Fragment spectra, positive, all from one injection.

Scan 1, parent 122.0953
78.9835:48 92.0023:151 99.9499:111 105.0694:999[C8H9+] 110.0101:95 122.0926:75
Call: Best ion formula, uncertain: C8H12N+. A better scan would help confirm this. Estimated probability 0.86. Eluted at 1.2 min.

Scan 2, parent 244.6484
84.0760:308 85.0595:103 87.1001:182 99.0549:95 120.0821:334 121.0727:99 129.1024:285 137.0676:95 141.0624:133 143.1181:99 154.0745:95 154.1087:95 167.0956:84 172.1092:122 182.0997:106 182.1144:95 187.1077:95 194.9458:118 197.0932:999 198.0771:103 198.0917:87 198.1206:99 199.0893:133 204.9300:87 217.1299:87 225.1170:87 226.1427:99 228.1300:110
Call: Unknown. Eluted at 1.0 min.

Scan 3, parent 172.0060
95.0154:24 101.0043:30 106.9921:30 108.9886:40 111.9846:189[C4H2NOS+] 112.9816:30 118.9467:28 127.0435:29 129.0667:38 129.9911:50 130.0127:41 130.1612:36 131.9922:49 147.9779:26 148.0193:40 149.0511:33 150.0108:26 153.0252:25 153.9654:44 153.9955:999[C6H4NO2S+] 154.1001:23 155.0011:63 157.0201:14 172.0049:659[C6H6NO3S+ precursor]
Call: Ion C6H6NO3S+, likely [M+H]+ of C6H5NO3S; structure open. A better scan would help confirm this. Estimated probability 0.91. Eluted at 1.3 min.
Chance of each structure for C6H5NO3S [M+H]+: 2-acetyl-1,3-thiazole-4-carboxylic acid, CC(=O)c1nc(C(=O)O)cs1 (0.33); something else (0.67)

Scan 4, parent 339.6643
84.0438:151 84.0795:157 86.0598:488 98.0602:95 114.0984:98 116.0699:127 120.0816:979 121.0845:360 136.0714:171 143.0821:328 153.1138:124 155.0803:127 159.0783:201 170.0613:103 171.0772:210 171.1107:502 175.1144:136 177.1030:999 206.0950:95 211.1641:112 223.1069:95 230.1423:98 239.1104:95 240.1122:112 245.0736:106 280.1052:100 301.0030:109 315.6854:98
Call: Fragments with one fitting formula: 116.0699 C5H10NO2+, 86.0598 C4H8NO+, 84.0795 C5H10N+, 84.0438 C4H6NO+. Commonly read as 84.0795 (lysine or pipecolate immonium), 84.0438 (glutamate or glutamine fragment), though other structures fit. Eluted at 1.0 min.

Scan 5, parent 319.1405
86.1002:80 110.0714:457[C5H8N3+] 120.0778:406 122.0583:956 144.0948:78 148.0596:155[C5H10NO4+] 156.0801:276[C11H10N+] 160.1001:76 164.0688:253[C7H8N4O+•] 172.0865:136[C10H10N3+] 173.1326:122[C13H17+] 184.0405:91 192.0812:80[C14H10N+] 201.1271:103 216.1193:200 219.1434:171 231.1261:523[C14H17NO2+•] 244.1069:95[C13H14N3O2+] 247.1400:87 259.1182:155[C13H15N4O2+] 260.1156:76 273.1301:243 277.1294:999[C13H17N4O3+] 278.1402:84 292.2188:93 317.1105:109 317.1786:87 319.1396:814[C15H19N4O4+ precursor]
Call: Ion C15H19N4O4+, likely [M+H]+ of C15H18N4O4; structure open. A better scan would help confirm this. Estimated probability 0.75. Eluted at 1.2 min.

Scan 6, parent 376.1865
86.0962:160[C5H12N+] 91.0542:37 112.0552:33 116.0708:290[C5H10NO2+] 132.0807:43[C9H10N+] 136.0753:329[C8H10NO+] 157.0873:35 165.0714:26 171.1062:51 180.0632:33 199.1512:29 199.1821:41 205.1171:26 216.1151:41 227.1732:67 228.1802:26 233.0556:30 233.1287:999[C13H17N2O2+] 234.1324:110 245.0930:39 261.1217:605[C14H17N2O3+] 262.0848:31 262.1290:36 263.1203:29 269.1246:28 279.1335:174[C14H19N2O4+] 290.1900:26 376.1838:145[C19H26N3O5+ precursor]
Call: [M+H]+ of C19H25N3O5; probably Pro-Tyr-Pro, O=C(NC(Cc1ccc(O)cc1)C(=O)N1CCCC1C(=O)O)C1CCCN1 or a near isomer. Estimated probability 0.71. Eluted at 1.1 min.
Chance of each structure for C19H25N3O5 [M+H]+: Pro-Tyr-Pro, O=C(NC(Cc1ccc(O)cc1)C(=O)N1CCCC1C(=O)O)C1CCCN1 (0.71); something else (0.29)

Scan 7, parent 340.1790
84.0426:107 84.0816:132[C5H10N+] 86.0590:297[C4H8NO+] 86.0956:168[C5H12N+] 110.0695:399 115.0852:182 120.0813:695 121.0844:116 127.0522:91 129.1031:236[C6H13N2O+] 130.0641:215[C9H8N+] 136.0758:118[C8H10NO+] 147.0765:379 155.0885:200 157.0616:93 175.1229:136[C11H15N2+] 177.1022:999[C10H13N2O+] 227.1031:290[C13H13N3O+•] 238.1240:102 244.1299:795[C13H16N4O+•] 266.1240:372 267.1501:100[C17H19N2O+] 271.0703:95 281.0850:116 284.1366:272[C16H18N3O2+] 299.1727:98 323.1527:450 330.1742:95
Call: [M+H]+ of C18H21N5O2; a weak lead is Alogliptin, Cn1c(=O)cc(N2CCCC(N)C2)n(Cc2ccccc2C#N)c1=O or something close to it. A better scan would help confirm this. Estimated probability 0.68. Eluted at 0.9 min.
Chance of each structure for C18H21N5O2 [M+H]+: Alogliptin, Cn1c(=O)cc(N2CCCC(N)C2)n(Cc2ccccc2C#N)c1=O (0.36); something else (0.64)

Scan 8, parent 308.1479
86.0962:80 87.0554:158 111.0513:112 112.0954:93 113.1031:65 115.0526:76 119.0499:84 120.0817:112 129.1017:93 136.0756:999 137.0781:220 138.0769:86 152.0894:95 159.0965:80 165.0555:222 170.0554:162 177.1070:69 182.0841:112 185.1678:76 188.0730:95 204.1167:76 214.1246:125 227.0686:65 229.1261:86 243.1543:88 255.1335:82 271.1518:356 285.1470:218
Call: Best ion formula, uncertain: C16H22NO5+. Eluted at 0.9 min.

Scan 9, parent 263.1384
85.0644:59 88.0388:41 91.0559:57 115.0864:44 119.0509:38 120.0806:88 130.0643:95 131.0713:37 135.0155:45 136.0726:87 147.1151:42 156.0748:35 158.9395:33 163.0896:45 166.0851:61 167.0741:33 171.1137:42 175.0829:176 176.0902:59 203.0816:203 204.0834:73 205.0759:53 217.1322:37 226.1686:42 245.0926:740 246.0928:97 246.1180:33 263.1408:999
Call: Fragments with one fitting formula: 130.0643 C9H8N+, 115.0864 C5H11N2O+, 88.0388 C3H6NO2+. Eluted at 1.1 min.

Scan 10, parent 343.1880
86.0580:97 108.0825:48 110.0704:67[C5H8N3+] 111.0754:134 115.0864:57[C5H11N2O+] 125.0357:58 129.1017:63[C6H13N2O+] 130.0643:367[C9H8N+] 153.0655:100[C7H9N2O2+] 155.0804:246[C7H11N2O2+] 159.0931:51 170.0524:52 175.1186:49[C6H15N4O2+] 180.0598:54 182.0827:69[C12H10N2+•] 194.9843:60 197.0790:69[C6H9N6O2+] 208.0822:67[C8H10N5O2+] 227.1089:66 236.0629:54 240.1382:49 284.1385:131[C16H18N3O2+] 284.1674:78 288.1415:52 301.3317:54 316.8434:57 326.1595:149[C17H20N5O2+] 343.1872:999[C17H23N6O2+ precursor]
Call: [M+H]+ of C17H22N6O2; a weak lead is NC(N)=NCCCC1NC(=O)C(Cc2c[nH]c3ccccc23)NC1=O or something close to it. A better scan would help confirm this. Estimated probability 0.51. Eluted at 0.9 min.
Chance of each structure for C17H22N6O2 [M+H]+: NC(N)=NCCCC1NC(=O)C(Cc2c[nH]c3ccccc23)NC1=O (0.51); something else (0.49)

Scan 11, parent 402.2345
86.0979:651 129.0684:222[C10H9+] 129.1034:400 133.0608:999[C4H9N2O3+] 134.0691:133 148.0740:111[C7H8N4+•] 161.1024:137[C5H13N4O2+] 171.1112:392 177.0904:111[C11H13O2+] 182.0970:111[C13H12N+] 212.1378:137[C10H18N3O2+] 225.1740:166 232.1321:699[C14H18NO2+] 235.1269:118 250.1066:118 258.0985:115 270.1815:699[C13H24N3O3+] 274.1905:170[C16H24N3O+] 289.1523:329 291.1630:111 310.1324:159 311.2111:126 328.1713:133[C14H24N4O5+•] 349.7055:144 385.2078:248[C17H29N4O6+] 387.1963:130 400.6571:118 402.2326:211[C17H32N5O6+ precursor]
Call: Best ion formula, uncertain: C17H32N5O6+. Estimated probability 0.83. Eluted at 1.0 min.

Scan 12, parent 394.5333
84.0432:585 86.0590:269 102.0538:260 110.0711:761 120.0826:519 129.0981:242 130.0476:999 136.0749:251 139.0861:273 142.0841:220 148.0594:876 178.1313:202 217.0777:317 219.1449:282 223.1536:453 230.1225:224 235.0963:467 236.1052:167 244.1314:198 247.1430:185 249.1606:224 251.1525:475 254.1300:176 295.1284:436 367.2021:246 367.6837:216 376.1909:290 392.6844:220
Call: Fragments with one fitting formula: 102.0538 C4H8NO2+, 86.0590 C4H8NO+. Eluted at 1.3 min.

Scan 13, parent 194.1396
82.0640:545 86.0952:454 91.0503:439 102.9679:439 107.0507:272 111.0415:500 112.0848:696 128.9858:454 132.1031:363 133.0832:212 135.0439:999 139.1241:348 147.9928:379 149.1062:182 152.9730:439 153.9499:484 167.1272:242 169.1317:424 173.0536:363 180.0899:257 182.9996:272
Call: Best ion formula, uncertain: C8H20NO4+. A better scan would help confirm this. Much of the strong signal is not assigned to this ion. Eluted at 1.3 min.

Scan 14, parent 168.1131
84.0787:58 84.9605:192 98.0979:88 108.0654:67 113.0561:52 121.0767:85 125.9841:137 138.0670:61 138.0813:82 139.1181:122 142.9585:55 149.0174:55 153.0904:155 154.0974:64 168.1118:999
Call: Best ion formula, uncertain: C8H14N3O+. A better scan would help confirm this. Eluted at 1.2 min.

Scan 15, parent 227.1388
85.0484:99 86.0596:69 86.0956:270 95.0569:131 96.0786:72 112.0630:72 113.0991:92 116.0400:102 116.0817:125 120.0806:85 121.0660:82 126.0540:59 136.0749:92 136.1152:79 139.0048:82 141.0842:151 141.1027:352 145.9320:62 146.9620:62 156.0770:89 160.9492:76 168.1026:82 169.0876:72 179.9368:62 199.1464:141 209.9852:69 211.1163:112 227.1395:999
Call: Composition C11H19N2O3+; not identified further. A better scan would help confirm this. Eluted at 1.2 min.

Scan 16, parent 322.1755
103.0567:78 104.0558:95 110.0724:143 114.0526:89 120.0301:109 120.0802:999 123.0594:92 144.9579:75 157.0737:78 160.0028:75 175.1160:78 177.0741:102 187.0722:85[C7H11N2O4+] 195.1166:106[C15H15+] 206.0783:78 219.1478:508[C13H19N2O+] 220.1431:153[C12H18N3O+] 223.1107:436[C14H13N3+•] 236.0232:72 241.1051:106[C10H15N3O4+•] 254.1551:130 265.0317:106 267.0002:92 268.0965:78 282.1370:75 301.9553:85 302.0919:126 305.1316:89
Call: Ion C16H24N3O4+, likely [M+H]+ of C16H23N3O4; structure open. Estimated probability 0.81. Eluted at 1.2 min.
Chance of each structure for C16H23N3O4 [M+H]+: Val-Phe-Gly, CC(C)C(N)C(=O)NC(Cc1ccccc1)C(=O)NCC(=O)O (0.14); Phe-Val-Gly, CC(C)C(NC(=O)C(N)Cc1ccccc1)C(=O)NCC(=O)O (0.11); CCCC(N)C(=O)NC(Cc1ccccc1)C(=O)NCC(=O)O (in silico) (0.03); Phe-Gly-Val, CC(C)C(NC(=O)CNC(=O)C(N)Cc1ccccc1)C(=O)O (0.03); something else (0.69)

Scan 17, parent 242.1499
84.0445:220[C4H6NO+] 85.0480:85 86.0947:342 87.0992:60 100.9763:57 111.0465:75 116.0880:85 121.0614:66[C3H9N2O3+] 156.0940:176 164.0110:69 168.1119:57[C8H14N3O+] 169.1195:138 175.0872:63[C10H11N2O+] 178.1373:88 181.0776:72 186.0894:91 186.1267:107 196.0675:116 197.1283:364[C10H17N2O2+] 198.1346:69 206.8649:60 208.8843:60 209.0783:104 225.1213:999[C11H17N2O3+] 226.0747:75 226.1147:116 226.1578:60 228.0763:63
Call: Best ion formula, uncertain: C11H20N3O3+. Estimated probability 0.58. Eluted at 1.1 min.

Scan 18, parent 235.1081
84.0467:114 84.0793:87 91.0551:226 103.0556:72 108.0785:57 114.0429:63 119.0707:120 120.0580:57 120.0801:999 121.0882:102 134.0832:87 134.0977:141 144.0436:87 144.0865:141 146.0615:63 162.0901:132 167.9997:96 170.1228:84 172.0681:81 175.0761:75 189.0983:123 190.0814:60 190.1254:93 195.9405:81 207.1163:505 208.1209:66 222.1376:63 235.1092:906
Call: Fragments with one fitting formula: 119.0707 C5H11O3+, 91.0551 C7H7+. Commonly read as 91.0551 (benzyl or tropylium), though other structures fit. Eluted at 1.0 min.

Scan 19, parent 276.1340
84.0276:37 84.0810:98[C5H10N+] 91.0522:46 120.0800:999 121.0802:107 129.0972:44 136.0756:79[C8H10NO+] 148.0775:50 151.0783:37 166.9809:46 202.0779:55 203.1162:100[C12H15N2O+] 205.1054:46 207.0922:41 208.1006:44 213.0863:37 213.1226:37 225.0968:39 227.0105:37 231.1105:198[C13H15N2O2+] 239.0821:41 253.0287:39 255.0082:39 258.0556:74 259.1088:543[C14H15N2O3+] 259.1724:52 260.1115:126 276.1358:85[C14H18N3O3+ precursor]
Call: Ion C14H18N3O3+, likely [M+H]+ of C14H17N3O3; structure open. Estimated probability 0.84. Eluted at 1.2 min.

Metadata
Study organism: Homo sapiens
MS platform: maXis
Preparation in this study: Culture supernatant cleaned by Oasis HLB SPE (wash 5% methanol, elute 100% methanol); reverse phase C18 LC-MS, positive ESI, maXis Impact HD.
Extract: SPE, 100% methanol elution
Medium: reinforced clostridial medium
Material: culture supernatant
Method: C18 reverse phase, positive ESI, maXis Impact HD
Strain: Enterococcus faecalis S613
Setting: aerobic
Dataset: HMP cultures full set
